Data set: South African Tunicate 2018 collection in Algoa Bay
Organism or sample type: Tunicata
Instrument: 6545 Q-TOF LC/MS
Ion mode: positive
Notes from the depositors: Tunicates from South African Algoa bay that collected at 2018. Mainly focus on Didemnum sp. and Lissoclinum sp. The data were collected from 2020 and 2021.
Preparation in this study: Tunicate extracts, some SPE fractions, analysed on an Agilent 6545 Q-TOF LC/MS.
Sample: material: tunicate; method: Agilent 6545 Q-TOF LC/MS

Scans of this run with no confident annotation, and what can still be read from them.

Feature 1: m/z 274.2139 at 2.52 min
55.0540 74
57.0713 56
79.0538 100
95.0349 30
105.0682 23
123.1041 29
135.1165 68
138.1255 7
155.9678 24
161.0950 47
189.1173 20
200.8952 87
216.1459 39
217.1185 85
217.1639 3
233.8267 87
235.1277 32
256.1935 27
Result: Small ions: 135.1165 C10H15+, 79.0538 C6H7+, 55.0540 C4H7+.

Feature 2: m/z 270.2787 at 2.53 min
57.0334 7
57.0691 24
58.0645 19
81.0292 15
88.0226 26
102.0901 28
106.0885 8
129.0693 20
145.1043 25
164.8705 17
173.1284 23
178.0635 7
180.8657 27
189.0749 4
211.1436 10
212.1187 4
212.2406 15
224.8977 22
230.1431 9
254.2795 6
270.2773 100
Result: Ion formula probably C17H36NO+. This scan alone may not settle the call.

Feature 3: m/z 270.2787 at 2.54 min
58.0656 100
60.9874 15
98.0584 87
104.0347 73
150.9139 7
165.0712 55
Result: Ion formula probably C17H36NO+. This scan alone may not settle the call. Much of the strong signal is not assigned to this ion.

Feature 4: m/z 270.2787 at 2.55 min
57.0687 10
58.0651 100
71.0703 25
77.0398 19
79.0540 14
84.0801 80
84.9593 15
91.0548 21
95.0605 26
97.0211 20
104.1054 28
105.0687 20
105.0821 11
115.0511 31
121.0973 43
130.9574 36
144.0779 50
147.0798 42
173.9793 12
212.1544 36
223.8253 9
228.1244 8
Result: Ion formula probably C17H36NO+. Much of the strong signal is not assigned to this ion.

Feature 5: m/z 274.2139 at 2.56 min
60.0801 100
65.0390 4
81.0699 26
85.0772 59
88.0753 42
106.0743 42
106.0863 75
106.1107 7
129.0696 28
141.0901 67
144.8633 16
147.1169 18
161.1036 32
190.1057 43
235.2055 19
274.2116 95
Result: Small ions: 106.0863 C4H12NO2+, 88.0753 C4H10NO+, 81.0699 C6H9+, 60.0801 C3H10N+.

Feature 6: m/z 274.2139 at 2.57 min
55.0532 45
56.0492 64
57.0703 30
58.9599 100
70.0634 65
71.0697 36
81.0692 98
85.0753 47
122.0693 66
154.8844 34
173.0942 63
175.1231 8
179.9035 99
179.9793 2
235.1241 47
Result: Small ions: 81.0692 C6H9+, 57.0703 C4H9+, 56.0492 C3H6N+.

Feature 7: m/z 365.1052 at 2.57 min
117.0581 11
153.0908 13 C9H13O2+
177.0963 13
185.0441 31 C8H9O5+
186.0435 4
203.0519 100 C6H12NaO6+
204.0499 8
227.1443 5
253.8685 7
255.2057 11
260.7651 11
262.2140 5
265.8787 4
267.0415 3
277.1757 6
283.1993 9
296.1721 6
303.1933 11
307.2700 7
310.2787 11
324.2024 17
365.1057 84 C12H22NaO11+ precursor
Result: C12H22NaO11+; most likely C12H22O11 as [M+Na]+. No structure assigned.

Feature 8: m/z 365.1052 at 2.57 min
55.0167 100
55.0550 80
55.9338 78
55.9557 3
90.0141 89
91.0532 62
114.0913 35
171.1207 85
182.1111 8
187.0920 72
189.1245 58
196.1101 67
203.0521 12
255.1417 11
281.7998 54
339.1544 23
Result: The ion is C12H22NaO11+. This scan alone may not settle the call. Much of the strong signal is not assigned to this ion.

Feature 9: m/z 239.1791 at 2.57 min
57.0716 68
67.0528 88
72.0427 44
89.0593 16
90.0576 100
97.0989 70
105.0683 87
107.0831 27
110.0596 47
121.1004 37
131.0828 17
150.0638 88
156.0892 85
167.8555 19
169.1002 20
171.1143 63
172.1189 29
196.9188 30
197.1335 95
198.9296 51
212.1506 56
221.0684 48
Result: Ion formula probably C18H23+. This scan alone may not settle the call. Much of the strong signal is not assigned to this ion.

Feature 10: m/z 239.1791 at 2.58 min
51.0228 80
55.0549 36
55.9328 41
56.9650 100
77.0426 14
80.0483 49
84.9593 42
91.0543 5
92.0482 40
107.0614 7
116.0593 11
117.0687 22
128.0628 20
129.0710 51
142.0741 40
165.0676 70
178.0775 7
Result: Ion formula probably C18H23+. This scan alone may not settle the call. Much of the strong signal is not assigned to this ion.

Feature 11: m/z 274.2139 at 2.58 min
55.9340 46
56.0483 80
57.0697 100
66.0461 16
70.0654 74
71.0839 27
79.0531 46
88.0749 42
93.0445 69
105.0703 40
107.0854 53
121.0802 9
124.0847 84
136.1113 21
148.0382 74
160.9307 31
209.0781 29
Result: Small ions: 136.1113 C9H14N+, 107.0854 C8H11+, 88.0749 C4H10NO+, 70.0654 C4H8N+, 57.0697 C4H9+. Often a marker: 70.0654 (proline immonium); isomers are possible.

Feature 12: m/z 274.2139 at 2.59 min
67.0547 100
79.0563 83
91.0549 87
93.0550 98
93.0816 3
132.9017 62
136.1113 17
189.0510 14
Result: Small ions: 136.1113 C9H14N+, 93.0550 C3H9O3+, 67.0547 C5H7+.

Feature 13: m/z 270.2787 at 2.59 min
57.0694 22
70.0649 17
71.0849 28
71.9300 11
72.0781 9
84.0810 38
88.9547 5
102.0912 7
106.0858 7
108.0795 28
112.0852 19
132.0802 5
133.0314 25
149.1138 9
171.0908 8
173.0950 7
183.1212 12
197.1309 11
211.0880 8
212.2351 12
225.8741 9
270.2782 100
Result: Ion formula probably C17H36NO+.

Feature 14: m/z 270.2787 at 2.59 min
57.0686 9
58.0651 76 C3H8N+
69.0681 36
84.0807 100 C5H10N+
129.0657 9
147.0760 17
148.0822 34
162.9444 13
162.9576 3
171.8548 6
187.1068 10
189.0827 11
253.0935 31
255.1275 3
Result: Ion formula probably C17H36NO+.

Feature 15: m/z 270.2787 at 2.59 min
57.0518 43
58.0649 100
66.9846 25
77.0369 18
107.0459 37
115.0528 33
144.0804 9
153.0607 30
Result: The ion is C17H36NO+. This scan alone may not settle the call. Much of the strong signal is not assigned to this ion.

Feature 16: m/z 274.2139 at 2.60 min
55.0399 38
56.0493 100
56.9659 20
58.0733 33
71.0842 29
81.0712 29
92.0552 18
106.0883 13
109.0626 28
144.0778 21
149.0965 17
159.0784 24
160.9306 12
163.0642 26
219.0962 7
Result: Small ions: 56.0493 C3H6N+.

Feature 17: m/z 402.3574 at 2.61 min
89.0598 2
95.0843 4
103.0392 3
283.2619 100 C18H35O2+
284.2675 19
315.8011 2
402.3567 23 C23H48NO4+ precursor
Result: Tentatively 2-hexadecanoyloxyethyl-bis(2-hydroxyethyl)-methylazanium, CCCCCCCCCCCCCCCC(=O)OCC[N+](C)(CCO)CCO or a related isomer (C23H48NO4, [M]+).
Ranked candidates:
  2-hexadecanoyloxyethyl-bis(2-hydroxyethyl)-methylazanium, CCCCCCCCCCCCCCCC(=O)OCC[N+](C)(CCO)CCO as [M]+: 0.69
  2-[2-[2-(methylamino)ethoxy]ethoxy]ethyl hexadecanoate, CCCCCCCCCCCCCCCC(=O)OCCOCCOCCNC as [M+H]+: 0.05
  other: 0.26

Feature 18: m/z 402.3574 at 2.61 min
57.0695 77 C4H9+
58.0732 18
59.0486 10 C3H7O+
69.0703 11 C5H9+
71.0855 65 C5H11+
73.0285 10 C3H5O2+
81.0705 11 C6H9+
83.0852 32 C6H11+
84.0880 9
89.0592 8
95.0842 13
97.1019 12 C7H13+
135.1160 7 C10H15+
182.0036 7
184.0338 9
185.0408 12
187.0499 6
253.1568 5
283.2625 100 C18H35O2+
284.2667 27
293.0719 11
328.0139 8
Result: Ion formula probably C23H48NO4+. This scan alone may not settle the call.

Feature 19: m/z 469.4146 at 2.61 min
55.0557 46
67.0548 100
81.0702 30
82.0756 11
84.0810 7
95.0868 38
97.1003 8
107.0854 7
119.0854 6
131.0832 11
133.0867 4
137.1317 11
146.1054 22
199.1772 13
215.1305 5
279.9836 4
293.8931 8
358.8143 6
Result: Ion formula probably C31H53N2O+.

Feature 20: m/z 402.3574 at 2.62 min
57.0699 4
73.0281 2
125.0830 2
283.2631 100 C18H35O2+
284.2655 21
285.2697 3
402.3576 23 C23H48NO4+ precursor
Result: Tentatively 2-hexadecanoyloxyethyl-bis(2-hydroxyethyl)-methylazanium, CCCCCCCCCCCCCCCC(=O)OCC[N+](C)(CCO)CCO or a related isomer (C23H48NO4, [M]+).
Ranked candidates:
  2-hexadecanoyloxyethyl-bis(2-hydroxyethyl)-methylazanium, CCCCCCCCCCCCCCCC(=O)OCC[N+](C)(CCO)CCO as [M]+: 0.70
  2-[2-[2-(methylamino)ethoxy]ethoxy]ethyl hexadecanoate, CCCCCCCCCCCCCCCC(=O)OCCOCCOCCNC as [M+H]+: 0.03
  other: 0.27

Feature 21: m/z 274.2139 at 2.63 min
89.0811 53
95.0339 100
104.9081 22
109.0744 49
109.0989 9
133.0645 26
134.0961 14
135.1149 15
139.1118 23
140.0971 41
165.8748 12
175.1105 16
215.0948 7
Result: Small ions: 139.1118 C9H15O+.

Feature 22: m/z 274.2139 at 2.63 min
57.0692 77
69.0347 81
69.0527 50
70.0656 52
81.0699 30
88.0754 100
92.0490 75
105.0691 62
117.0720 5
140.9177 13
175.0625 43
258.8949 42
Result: Small ions: 105.0691 C8H9+, 88.0754 C4H10NO+, 81.0699 C6H9+, 70.0656 C4H8N+, 57.0692 C4H9+. Often a marker: 70.0656 (proline immonium); isomers are possible.
